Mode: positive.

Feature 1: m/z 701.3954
strong (>30%): 89.060 [C4H9O2+] 155.070 173.081
medium (5-30%): 83.050 [C5H7O+] 87.045 [C4H7O2+] 111.044 [C6H7O2+] 129.055 [C6H9O3+] 133.086 137.060 [C8H9O2+] 156.073 199.096 [C10H15O4+] 217.107 [C10H17O5+] 261.133 [C12H21O6+] 305.159 [C14H25O7+]
weak (<5%): 109.065 [C7H9O+] 127.075 [C7H11O2+] 174.084 181.086 [C10H13O3+] 262.136
Ion formula probably C32H61O16+. Estimated probability 0.85. Eluted at 227 s.

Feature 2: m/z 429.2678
strong (>30%): 89.060 [C4H9O2+] 103.076 [C5H11O2+ (*CCOCCOC)] 133.086
medium (5-30%): 87.045 [C4H7O2+] 104.079 147.101 [C7H15O3+ (*CCOCCOCCOC)] 149.071 177.112 [C8H17O4+] 219.076
weak (<5%): 90.063 107.071 [C4H11O3+ (*OCCOCCO)] 193.097
Likely nonaethylene glycol monomethyl ether, COCCOCCOCCOCCOCCOCCOCCOCCOCCO (C19H40O10, [M+H]+). Class: Organooxygen compounds. Estimated probability 0.76. Eluted at 226 s.
Ranked candidates for C19H40O10 [M+H]+: nonaethylene glycol monomethyl ether, COCCOCCOCCOCCOCCOCCOCCOCCOCCO, p=0.76 | not listed, p=0.24

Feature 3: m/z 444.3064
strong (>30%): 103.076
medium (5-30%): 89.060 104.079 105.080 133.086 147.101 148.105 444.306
C20H44NO9+; most likely C20H40O9 as [M+NH4]+. No structure assigned. What was isolated is the M+2 isotope of that ion. Estimated probability 0.78. Eluted at 228 s.

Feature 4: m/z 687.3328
strong (>30%): 155.070 173.081 193.097 [C10H13N2O2+] 217.107 [C10H17O5+] 259.107 [C14H15N2O3+] 433.206
medium (5-30%): 83.050 [C5H7O+] 111.044 [C6H7O2+] 129.055 [C6H9O3+] 149.071 [C8H9N2O+] 156.073 175.087 213.102 [C13H13N2O+] 218.110 231.113 [C13H15N2O2+] 255.134 [C12H19N2O4+] 260.111 261.133 [C12H21O6+] 303.133 365.170 366.173 389.180 434.210 477.232 581.269 [C28H41N2O11+] 687.334 [C32H51N2O14+ precursor]
weak (<5%): 89.060 [C4H9O2+] 175.050 [C9H7N2O2+] 199.096 [C10H15O4+] 215.117 [C13H15N2O+]
Ion formula probably C32H51N2O14+. Estimated probability 0.85. Eluted at 234 s.

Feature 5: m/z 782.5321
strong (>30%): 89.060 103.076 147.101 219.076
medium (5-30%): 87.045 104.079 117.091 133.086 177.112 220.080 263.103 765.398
Small ions: 89.060 C4H9O2+, 87.045 C4H7O2+. Often a marker: 89.060 (polyethylene glycol unit); isomers are possible. Eluted at 232 s.

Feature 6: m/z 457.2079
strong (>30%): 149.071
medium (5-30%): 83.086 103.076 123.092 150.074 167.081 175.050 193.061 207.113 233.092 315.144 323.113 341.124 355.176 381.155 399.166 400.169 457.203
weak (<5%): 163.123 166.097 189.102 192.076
Composition C20H34NaO10+; not identified further. Another ion of the same compound would help confirm this. Some main peaks are unassigned, so the spectrum may be mixed. Eluted at 228 s.

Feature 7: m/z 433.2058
strong (>30%): 155.070
medium (5-30%): 83.050 [C5H7O+] 89.060 [C4H9O2+] 100.052 103.076 [C5H11O2+] 111.044 [C6H7O2+] 156.073 173.081 217.107 [C10H17O5+] 389.180 [C18H29O9+] 433.204 [C20H33O10+ precursor]
weak (<5%): 127.075 [C7H11O2+] 129.055 [C6H9O3+] 133.086
[M+H]+ of C20H32O10; best candidate, uncertain: 1,4,7,14,17,20-hexaoxacyclohexacosane-8,13,21,26-tetrone, O=C1CCCCC(=O)OCCOCCOC(=O)CCCCC(=O)OCCOCCO1. Class: Carboxylic acids and derivatives. Estimated probability 0.66. Eluted at 232 s.
Ranked candidates for C20H32O10 [M+H]+: 1,4,7,14,17,20-hexaoxacyclohexacosane-8,13,21,26-tetrone, O=C1CCCCC(=O)OCCOCCOC(=O)CCCCC(=O)OCCOCCO1, p=0.66 | not listed, p=0.34

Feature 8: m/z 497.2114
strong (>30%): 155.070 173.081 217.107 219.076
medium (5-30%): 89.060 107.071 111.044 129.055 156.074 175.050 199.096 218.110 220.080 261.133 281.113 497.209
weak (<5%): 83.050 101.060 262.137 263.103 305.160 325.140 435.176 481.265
Reads as magnesium adduct ion (MgC17H37N4O9S+). Estimated probability 0.82. Eluted at 229 s.

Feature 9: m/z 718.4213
strong (>30%): 89.060 [C4H9O2+] 155.070 173.081 261.133 [C12H21O6+]
medium (5-30%): 83.050 [C5H7O+] 87.045 [C4H7O2+] 111.044 [C6H7O2+] 129.055 [C6H9O3+] 133.086 137.060 [C8H9O2+] 156.073 174.084 177.112 [C8H17O4+] 181.086 [C10H13O3+] 199.096 [C10H15O4+] 217.107 [C10H17O5+] 262.136 305.159 [C14H25O7+] 349.185 718.421 [C32H64NO16+ precursor]
weak (<5%): 101.060 [C5H9O2+] 109.065 [C7H9O+] 701.394 [C32H61O16+]
C32H64NO16+; most likely C32H60O16 as [M+NH4]+. No structure assigned. Estimated probability 0.85. Eluted at 225 s.

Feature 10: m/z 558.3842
strong (>30%): 103.076 [C5H11O2+] 147.101 [C7H15O3+] 558.384 [C26H56NO11+ precursor]
medium (5-30%): 89.060 [C4H9O2+] 117.091 [C6H13O2+] 133.086
weak (<5%): 87.044 [C4H7O2+] 104.079
C26H56NO11+; most likely C26H52O11 as [M+NH4]+. No structure assigned. Estimated probability 0.86. Eluted at 232 s.
Ranked candidates: COCCOCCOCCOCCOCCOCCOCCOCCOCCCCC(=O)OC(C)(C)C as [M+NH4]+ (in silico), p=0.08 | CCCNCCOCCOCCOCCOCCOCCOCCOCCOCCOCCOCCOC as [M+H]+, p=0.07 | COCCOCCOCCOCCOCCOCCOCCOCCOC(C)C(=O)OC(C)CC(C)C as [M+NH4]+, p=0.03 | not listed, p=0.82

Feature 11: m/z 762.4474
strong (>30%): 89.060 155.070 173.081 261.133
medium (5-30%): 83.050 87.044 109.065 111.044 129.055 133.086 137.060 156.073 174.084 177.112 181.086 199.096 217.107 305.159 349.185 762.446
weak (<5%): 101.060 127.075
Small ions: 89.060 C4H9O2+, 87.044 C4H7O2+. Often a marker: 89.060 (polyethylene glycol unit); isomers are possible. Eluted at 227 s.

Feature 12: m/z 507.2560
strong (>30%): 507.256 [C22H44KO10+ precursor]
weak (<5%): 89.061 [C4H9O2+] 103.077 [C5H11O2+] 111.045 [C6H7O2+] 123.092 149.073 [C8H14K+] 155.070 167.120 [C9H20K+] 173.083 217.107 [C10H17O5+] 451.259
C22H44KO10+; most likely C22H44O10 as [M+K]+. No structure assigned. Another ion of the same compound would help confirm this. Estimated probability 0.84. Eluted at 230 s.

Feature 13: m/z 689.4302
strong (>30%): 87.045 [C4H7O2+] 89.060 [C4H9O2+] 103.076 [C5H11O2+]
medium (5-30%): 85.065 [C5H9O+] 104.079 117.091 [C6H13O2+] 129.091 [C7H13O2+] 133.086 147.101 [C7H15O3+] 173.117 [C9H17O3+]
C32H65O15+; most likely C32H64O15 as [M+H]+. No structure assigned. Estimated probability 0.86. Eluted at 225 s.
Ranked candidates for C32H64O15 [M+H]+: C=CCOCCOCCOCCOCCOCCOCCOCCOCCOCCOCCOCCOCCOCCOCCOC, p=0.44 | C=COCCCOCCOCCOCCOCCOCCOCCOCCOCCOCCOCCOCCOCCOCCOC, p=0.03 | COCCOCCOCCOCCOCCOCCOCCOCCOCCOCCOCCOCCOCCOC1CCCCO1 (in silico), p=0.03 | not listed, p=0.50

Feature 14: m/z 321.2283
strong (>30%): 75.100 100.076 [C5H10NO+] 155.072 173.081 217.107 248.139 [C13H18N3O2+] 321.228 [C17H29N4O2+ precursor]
medium (5-30%): 89.060 103.076 [C5H11O2+] 111.044 [C6H7O2+] 129.055 156.177 [C10H22N+] 199.096 214.217 247.101 249.142
weak (<5%): 83.051 [C5H7O+] 87.045 [C4H7O2+] 101.061 [C5H9O2+] 123.093 [C7H11N2+] 149.073 [C8H9N2O+] 191.061 248.115 261.137
Tentatively CCN(CC)C(=O)Nc1ccc(C)c(NC(=O)N(CC)CC)c1 or a related isomer (C17H28N4O2, [M+H]+). Estimated probability 0.50. Eluted at 233 s.
Ranked candidates for C17H28N4O2 [M+H]+: CCN(CC)C(=O)Nc1ccc(C)c(NC(=O)N(CC)CC)c1, p=0.31 | CCN(CC)C(=O)Nc1cccc(NC(=O)N(CC)CC)c1C, p=0.04 | not listed, p=0.65

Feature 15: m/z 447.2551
strong (>30%): 447.256 [C20H40NaO9+ precursor]
medium (5-30%): 89.060 [C4H9O2+] 103.076 [C5H11O2+] 133.086 147.101 [C7H15O3+]
weak (<5%): 87.045 [C4H7O2+] 90.064 104.080 111.043 123.092 141.052 [C5H10NaO3+] 148.107 155.069 169.083 [C7H14NaO3+] 177.112 [C8H17O4+] 185.081 257.136 [C11H22NaO5+] 305.147 345.189 349.136 363.198 [C15H32NaO8+] 389.213 [C17H34NaO8+] 407.225 429.277
C20H40NaO9+; most likely C20H40O9 as [M+Na]+. No structure assigned. Estimated probability 0.78. Eluted at 230 s.

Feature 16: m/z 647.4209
strong (>30%): 89.060 [C4H9O2+] 103.076 [C5H11O2+]
medium (5-30%): 87.045 [C4H7O2+] 87.081 [C5H11O+] 104.079 117.091 [C6H13O2+] 131.107 [C7H15O2+] 133.086 147.101 [C7H15O3+] 155.070 175.133 [C9H19O3+]
weak (<5%): 177.112 [C8H17O4+]
Ion formula probably C30H63O14+. Estimated probability 0.55. Eluted at 229 s.
Ranked candidates for C30H62O14 [M+H]+: CCCOCCOCCOCCOCCOCCOCCOCCOCCOCCOCCOCCOCCOCCOC, p=0.08 | COCCOCCOCCOCCOCCOCCOCCOCCOCCOCCOCCOCCOCCOC(C)C (in silico), p=0.04 | not listed, p=0.88

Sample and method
Source: Homo sapiens
MS platform: Q Exactive
Study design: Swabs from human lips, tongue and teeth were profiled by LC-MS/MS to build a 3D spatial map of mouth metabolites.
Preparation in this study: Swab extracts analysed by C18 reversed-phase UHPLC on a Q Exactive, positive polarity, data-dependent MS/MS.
Method: C18 RP-UHPLC, Q Exactive, positive mode
Material: mouth swab
Data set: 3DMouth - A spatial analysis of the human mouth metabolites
